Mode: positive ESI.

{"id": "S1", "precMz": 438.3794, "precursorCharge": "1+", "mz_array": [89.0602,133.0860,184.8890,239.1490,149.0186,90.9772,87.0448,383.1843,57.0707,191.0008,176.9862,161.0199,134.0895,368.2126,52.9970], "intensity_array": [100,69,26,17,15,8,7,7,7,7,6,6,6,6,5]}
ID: Small ions: 133.0860 C6H13O3+, 89.0602 C4H9O2+. RT 1216 s.

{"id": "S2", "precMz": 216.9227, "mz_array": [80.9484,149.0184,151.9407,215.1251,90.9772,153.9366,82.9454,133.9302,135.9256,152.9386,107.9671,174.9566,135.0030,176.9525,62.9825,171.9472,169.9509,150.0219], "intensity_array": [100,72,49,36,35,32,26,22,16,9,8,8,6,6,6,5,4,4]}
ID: Likely inorganic or metal-containing ion. Estimated probability 0.65. RT 1222 s.

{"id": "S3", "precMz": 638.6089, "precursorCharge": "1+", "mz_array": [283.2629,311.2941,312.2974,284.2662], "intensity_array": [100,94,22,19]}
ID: Best ion formula, uncertain: C40H80NO4+. RT 1226 s.

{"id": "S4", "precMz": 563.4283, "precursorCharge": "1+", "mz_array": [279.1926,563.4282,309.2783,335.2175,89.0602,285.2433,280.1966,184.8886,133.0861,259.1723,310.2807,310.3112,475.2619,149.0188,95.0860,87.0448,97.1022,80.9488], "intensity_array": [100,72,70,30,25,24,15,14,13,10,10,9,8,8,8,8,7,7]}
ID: Small ions: 133.0861 C6H13O3+, 95.0860 C7H11+, 89.0602 C4H9O2+. RT 1212 s.

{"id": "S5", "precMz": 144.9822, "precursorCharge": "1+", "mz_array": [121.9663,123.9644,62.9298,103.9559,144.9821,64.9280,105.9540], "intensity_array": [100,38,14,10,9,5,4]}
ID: Likely inorganic or metal-containing ion. Estimated probability 0.80. RT 1227 s.

{"id": "S6", "precMz": 493.3505, "precursorCharge": "1+", "mz_array": [493.3504,195.0991,299.2582,251.1249,196.1026,283.2627,300.2624,363.1727,57.0707,89.0600,321.2403,87.0446,184.8888,80.9483,90.9774,71.0861,95.0860,97.1014], "intensity_array": [100,62,24,11,8,7,6,4,4,4,4,4,3,3,3,3,3,2], "annotation": ["C27H50NaO6+ precursor","C9H16NaO3+","C18H35O3+","C12H20NaO4+","","","","","C4H9+","","C18H34NaO3+","C4H7O2+","","","","C5H11+","C7H11+",""]}
ID: Best ion formula, uncertain: C27H50NaO6+. RT 1230 s.

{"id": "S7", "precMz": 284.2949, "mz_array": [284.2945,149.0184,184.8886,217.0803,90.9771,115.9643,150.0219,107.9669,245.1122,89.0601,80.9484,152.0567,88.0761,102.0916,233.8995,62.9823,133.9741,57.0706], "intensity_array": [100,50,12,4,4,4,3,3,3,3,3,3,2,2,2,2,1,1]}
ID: Best ion formula, uncertain: C18H38NO+. This spectrum alone may not be enough to confirm it. RT 1214 s.

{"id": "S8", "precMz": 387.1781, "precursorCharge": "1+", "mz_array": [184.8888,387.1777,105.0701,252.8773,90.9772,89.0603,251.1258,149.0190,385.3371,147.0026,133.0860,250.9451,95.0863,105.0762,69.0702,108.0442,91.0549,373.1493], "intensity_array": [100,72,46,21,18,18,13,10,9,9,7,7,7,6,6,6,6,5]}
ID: Small ions: 133.0860 C6H13O3+, 108.0442 C6H6NO+, 105.0701 C8H9+, 91.0549 C7H7+, 89.0603 C4H9O2+, 69.0702 C5H9+. RT 1208 s.

{"id": "S9", "precMz": 496.4211, "precursorCharge": "1+", "mz_array": [89.0602,133.0858,177.1120,149.0186,494.3551,283.2639,103.0394,158.9641,71.0863,57.0708,90.9772,411.8809,184.8888,283.1739,109.0929,381.1854,80.9483,109.1007], "intensity_array": [100,70,15,13,13,12,10,10,10,10,9,8,7,7,6,6,6,6], "annotation": ["","","","","","","C4H7O3+","","C5H11+","C4H9+","","","","","","","","C8H13+"]}
ID: Best ion formula, uncertain: C26H58NO7+. This spectrum alone may not be enough to confirm it. Estimated probability 0.79. RT 1227 s.
Structure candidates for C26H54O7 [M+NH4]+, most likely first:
  3,6,9,12,15,18-Hexaoxadotriacontan-1-ol, CCCCCCCCCCCCCCOCCOCCOCCOCCOCCOCCO (0.20)
  CCCCCCCCCCCCC(C)OCCOCCOCCOCCOCCOCCO (in silico) (0.03)
  none of these (0.77)

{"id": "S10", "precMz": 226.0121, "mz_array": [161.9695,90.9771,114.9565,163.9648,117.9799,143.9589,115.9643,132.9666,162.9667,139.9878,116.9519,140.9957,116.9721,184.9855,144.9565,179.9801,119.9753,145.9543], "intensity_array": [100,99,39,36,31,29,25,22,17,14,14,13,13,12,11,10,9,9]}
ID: Likely inorganic or metal-containing ion. Estimated probability 0.80. RT 1215 s.

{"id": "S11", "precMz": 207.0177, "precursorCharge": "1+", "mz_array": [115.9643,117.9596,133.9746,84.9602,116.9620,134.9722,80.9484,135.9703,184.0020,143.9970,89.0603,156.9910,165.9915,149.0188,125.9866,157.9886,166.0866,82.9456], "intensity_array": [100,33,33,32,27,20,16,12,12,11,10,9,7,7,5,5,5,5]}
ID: Likely inorganic or metal-containing ion. Estimated probability 0.80. RT 1221 s.

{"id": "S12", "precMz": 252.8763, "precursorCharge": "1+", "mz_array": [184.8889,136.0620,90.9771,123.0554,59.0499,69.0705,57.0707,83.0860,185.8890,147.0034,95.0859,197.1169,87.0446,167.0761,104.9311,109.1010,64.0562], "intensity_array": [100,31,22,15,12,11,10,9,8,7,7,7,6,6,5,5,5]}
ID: Likely inorganic or metal-containing ion. Estimated probability 0.80. RT 1208 s.

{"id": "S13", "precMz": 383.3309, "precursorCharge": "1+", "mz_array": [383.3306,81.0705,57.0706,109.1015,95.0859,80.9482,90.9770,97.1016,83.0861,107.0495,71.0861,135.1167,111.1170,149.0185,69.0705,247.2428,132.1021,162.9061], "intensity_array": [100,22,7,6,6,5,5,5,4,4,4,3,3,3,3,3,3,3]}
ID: Small ions: 135.1167 C10H15+, 132.1021 C6H14NO2+, 111.1170 C8H15+, 109.1015 C8H13+, 107.0495 C7H7O+, 97.1016 C7H13+, 95.0859 C7H11+, 83.0861 C6H11+, 81.0705 C6H9+, 71.0861 C5H11+, 69.0705 C5H9+. RT 1231 s.

{"id": "S14", "precMz": 702.5670, "precursorCharge": "1+", "mz_array": [91.0547,89.0602,95.0860,431.3153,83.0861,81.0705,133.0861,109.1014,57.0708,69.0706,429.2996,97.1017,549.4893,123.1170,71.0863,67.0550,137.0687,111.1173], "intensity_array": [100,54,51,41,37,35,30,25,24,24,24,22,21,20,20,18,16,13], "annotation": ["C7H7+","","C7H11+","C27H43O4+","C6H11+","C6H9+","","C8H13+","C4H9+","C5H9+","","C7H13+","C35H65O4+","C9H15+","C5H11+","C5H7+","","C8H15+"]}
ID: Likely formula C43H72O6 ([M+NH4]+, ion C43H76NO6+). Estimated probability 0.76. RT 1231 s.

{"id": "S15", "precMz": 570.4579, "precursorCharge": "1+", "mz_array": [89.0602,133.0859,283.2634,312.3255,109.1015,383.3163,568.5660,311.2939,173.1170,177.1121,313.3295,184.8898,149.0190,213.1489,90.9771,57.0708,255.2341,90.0633], "intensity_array": [100,62,17,14,10,9,8,7,7,7,7,7,7,7,6,6,6,6], "annotation": ["C4H9O2+","C6H13O3+","C18H35O2+","","C8H13+","","","","C9H17O3+","C8H17O4+","","","","C12H21O3+","","C4H9+","",""]}
ID: Best ion formula, uncertain: C29H64NO9+. Estimated probability 0.58. RT 1221 s.

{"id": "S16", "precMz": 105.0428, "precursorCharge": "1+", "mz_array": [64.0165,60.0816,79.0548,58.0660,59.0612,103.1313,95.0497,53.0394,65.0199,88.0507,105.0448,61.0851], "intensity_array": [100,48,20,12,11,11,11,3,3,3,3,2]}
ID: Unassigned. RT 1227 s.

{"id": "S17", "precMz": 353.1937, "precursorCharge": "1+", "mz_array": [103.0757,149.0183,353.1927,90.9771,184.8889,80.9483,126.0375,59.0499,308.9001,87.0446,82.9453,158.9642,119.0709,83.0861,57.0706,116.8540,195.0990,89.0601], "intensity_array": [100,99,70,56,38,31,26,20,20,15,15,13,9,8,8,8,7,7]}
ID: Small ions: 119.0709 C5H11O3+, 103.0757 C5H11O2+, 89.0601 C4H9O2+, 87.0446 C4H7O2+, 83.0861 C6H11+. RT 1228 s.

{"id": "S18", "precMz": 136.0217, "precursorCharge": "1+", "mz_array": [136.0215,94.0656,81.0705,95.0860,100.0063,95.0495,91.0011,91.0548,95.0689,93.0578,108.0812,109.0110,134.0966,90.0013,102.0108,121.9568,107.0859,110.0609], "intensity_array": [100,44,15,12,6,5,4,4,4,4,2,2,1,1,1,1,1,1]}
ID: Best ion formula, uncertain: C7H6NS+. This spectrum alone may not be enough to confirm it. RT 1225 s.

{"id": "S19", "precMz": 526.4317, "precursorCharge": "1+", "mz_array": [89.0602,133.0861,464.3065,211.0584,177.1120,393.2602,184.8889,57.0706,283.2633,223.1309,321.2399,85.1016,366.2695,134.0893,138.0292,71.0863,465.3135,90.9769], "intensity_array": [100,71,23,14,13,12,12,11,10,9,9,9,7,7,7,7,7,7], "annotation": ["","","","","","","","C4H9+","C18H35O2+","","","C6H13+","","","","C5H11+","",""]}
ID: Best ion formula, uncertain: C27H60NO8+. Estimated probability 0.58. RT 1214 s.

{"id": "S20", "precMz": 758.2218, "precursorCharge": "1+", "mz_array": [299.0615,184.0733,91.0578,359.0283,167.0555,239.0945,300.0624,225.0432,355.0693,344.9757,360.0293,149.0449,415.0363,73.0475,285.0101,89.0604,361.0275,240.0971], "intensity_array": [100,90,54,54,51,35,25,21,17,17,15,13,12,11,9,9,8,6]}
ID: Likely siloxane background ion. Estimated probability 0.95. RT 1222 s.

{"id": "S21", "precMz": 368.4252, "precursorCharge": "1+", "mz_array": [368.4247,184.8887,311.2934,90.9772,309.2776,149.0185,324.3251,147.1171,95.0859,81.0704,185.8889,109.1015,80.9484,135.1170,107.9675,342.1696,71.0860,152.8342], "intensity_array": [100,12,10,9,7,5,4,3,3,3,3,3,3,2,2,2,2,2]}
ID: Best ion formula, uncertain: C25H54N+. This spectrum alone may not be enough to confirm it. RT 1225 s.

{"id": "S22", "precMz": 572.4526, "precursorCharge": "1+", "mz_array": [109.1015,89.0603,383.3152,299.1852,95.0860,173.1172,133.0860,71.0499,67.0550,467.3741,57.0707,81.0705,71.0862,90.9773,533.4536,271.1730,85.1017,83.0861], "intensity_array": [100,87,65,63,53,53,52,49,42,42,29,29,24,24,23,23,22,20], "annotation": ["C8H13+","","","C16H27O5+","C7H11+","C9H17O3+","","C4H7O+","C5H7+","C28H51O5+","C4H9+","C6H9+","C5H11+","","","","C6H13+","C6H11+"]}
ID: Best ion formula, uncertain: C32H62NO7+. RT 1232 s.

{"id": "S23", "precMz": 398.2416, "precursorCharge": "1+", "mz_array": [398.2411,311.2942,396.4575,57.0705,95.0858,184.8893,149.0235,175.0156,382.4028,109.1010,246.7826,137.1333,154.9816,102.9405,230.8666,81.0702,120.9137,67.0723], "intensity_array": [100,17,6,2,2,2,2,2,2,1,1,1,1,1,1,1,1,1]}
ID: Small ions: 109.1010 C8H13+, 95.0858 C7H11+, 81.0702 C6H9+. RT 1229 s.

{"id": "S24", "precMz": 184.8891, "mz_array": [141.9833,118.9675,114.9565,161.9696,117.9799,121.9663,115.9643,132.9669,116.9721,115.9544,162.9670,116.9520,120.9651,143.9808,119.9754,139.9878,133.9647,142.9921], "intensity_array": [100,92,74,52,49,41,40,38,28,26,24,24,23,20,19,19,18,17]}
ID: Likely inorganic or metal-containing ion. Estimated probability 0.65. RT 1217 s.

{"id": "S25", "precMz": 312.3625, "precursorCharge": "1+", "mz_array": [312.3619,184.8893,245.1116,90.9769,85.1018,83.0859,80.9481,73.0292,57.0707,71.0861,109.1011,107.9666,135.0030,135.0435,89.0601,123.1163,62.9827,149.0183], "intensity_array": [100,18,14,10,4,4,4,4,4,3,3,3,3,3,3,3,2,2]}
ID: Small ions: 109.1011 C8H13+, 89.0601 C4H9O2+, 85.1018 C6H13+, 83.0859 C6H11+, 71.0861 C5H11+. RT 1211 s.

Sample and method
Organism: Streptomyces nojiriensis
MS platform: Q Exactive HF
Study design: Test upload of LC-MS data from Streptomyces nojiriensis, strain JCM3382, with three runs that appear to be replicates.
Strain: JCM3382
Study: Test upload 20210730 test Data set
Keywords: none
MassIVE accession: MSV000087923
